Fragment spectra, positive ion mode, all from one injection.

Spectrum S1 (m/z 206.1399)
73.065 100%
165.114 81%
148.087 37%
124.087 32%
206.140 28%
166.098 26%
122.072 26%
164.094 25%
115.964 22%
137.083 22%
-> Tentative composition C10H16N5+. A better scan would help confirm this. Confidence 0.86. Retention time: 449 s.
Peaks:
m/z 122.072 C6H8N3+ loss of C4H8N2
m/z 124.087 C6H10N3+ loss of C4H6N2
m/z 137.083 C6H9N4+ loss of C4H7N
m/z 148.087 C8H10N3+ loss of C2H6N2
m/z 164.094 C7H10N5+ loss of C3H6
m/z 165.114 C8H13N4+ loss of C2H3N
m/z 206.140 precursor

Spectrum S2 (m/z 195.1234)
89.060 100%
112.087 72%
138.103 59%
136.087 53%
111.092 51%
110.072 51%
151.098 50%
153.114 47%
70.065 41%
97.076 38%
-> Ion C9H15N4O+, likely [M+H]+ of C9H14N4O; structure open. A better scan would help confirm this. Confidence 0.72. Retention time: 466 s.
Peaks:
m/z 70.065 C4H8N+
m/z 97.076 C5H9N2+ loss of C4H6N2O
m/z 110.072 C5H8N3+ loss of C4H7NO
m/z 111.092 C6H11N2+ loss of C3H4N2O
m/z 112.087 C5H10N3+ loss of C4H5NO
m/z 136.087 C7H10N3+ loss of C2H5NO
m/z 138.103 C7H12N3+ loss of C2H3NO
m/z 151.098 C7H11N4+ loss of C2H4O
m/z 153.114 C7H13N4+ loss of C2H2O

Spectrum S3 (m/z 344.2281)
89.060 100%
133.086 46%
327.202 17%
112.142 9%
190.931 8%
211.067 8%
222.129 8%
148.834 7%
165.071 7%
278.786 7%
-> [M+NH4]+ of C14H30O8; best candidate, uncertain: heptaethylene glycol, OCCOCCOCCOCCOCCOCCOCCO. This spectrum alone may not be enough to confirm it. Confidence 0.61. Retention time: 9 s.
Possible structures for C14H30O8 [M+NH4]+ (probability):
heptaethylene glycol, OCCOCCOCCOCCOCCOCCOCCO 61%
something else 39%
Peaks:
m/z 89.060 C4H9O2+
m/z 133.086 C6H13O3+
m/z 327.202 C14H31O8+ loss of NH3

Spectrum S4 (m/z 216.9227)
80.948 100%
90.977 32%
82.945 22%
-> Likely salt cluster ion: C2O2ClF3Na3+. Confidence 0.97. Retention time: 444 s.

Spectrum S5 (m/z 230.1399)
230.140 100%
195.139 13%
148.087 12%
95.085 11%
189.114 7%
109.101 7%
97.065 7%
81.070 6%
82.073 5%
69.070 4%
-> Tentative composition C12H16N5+. This spectrum alone may not be enough to confirm it. Confidence 0.71. Retention time: 301 s.
Peaks:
m/z 69.070 C5H9+
m/z 81.070 C6H9+
m/z 95.085 C7H11+
m/z 109.101 C8H13+
m/z 148.087 C8H10N3+ loss of C4H6N2
m/z 189.114 C10H13N4+ loss of C2H3N
m/z 230.140 precursor

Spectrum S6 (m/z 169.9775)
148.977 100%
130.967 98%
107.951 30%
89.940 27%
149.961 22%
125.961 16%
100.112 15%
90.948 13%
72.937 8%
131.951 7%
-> Reads as inorganic or metal-containing ion. Confidence 0.80. Retention time: 591 s.

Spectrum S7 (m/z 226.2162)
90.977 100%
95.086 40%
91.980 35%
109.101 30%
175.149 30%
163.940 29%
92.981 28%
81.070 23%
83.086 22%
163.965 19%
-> Composition C14H28NO+; not identified further. Some main peaks are unassigned, so the spectrum may be mixed. Retention time: 299 s.

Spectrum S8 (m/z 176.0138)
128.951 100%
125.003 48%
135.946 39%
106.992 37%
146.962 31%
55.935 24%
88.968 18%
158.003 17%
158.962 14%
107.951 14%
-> Reads as inorganic or metal-containing ion. Confidence 0.80. Retention time: 107 s.

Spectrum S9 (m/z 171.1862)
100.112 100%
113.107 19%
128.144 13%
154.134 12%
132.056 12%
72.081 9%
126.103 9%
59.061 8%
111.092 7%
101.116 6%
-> Ion C10H23N2+, likely [M+H]+ of C10H22N2; structure open. Confidence 0.87. Retention time: 460 s.
Peaks:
m/z 59.061 C2H7N2+
m/z 72.081 C4H10N+ loss of C6H13N
m/z 100.112 C6H14N+ loss of C4H9N
m/z 113.107 C6H13N2+ loss of C4H10
m/z 128.144 C8H18N+ loss of C2H5N

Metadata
Instrument: Q Exactive
Study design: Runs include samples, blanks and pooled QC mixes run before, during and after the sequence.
Study: Laboratory UC Berkeley Metabolomics
Tags: metabolomics, LC/MS
MassIVE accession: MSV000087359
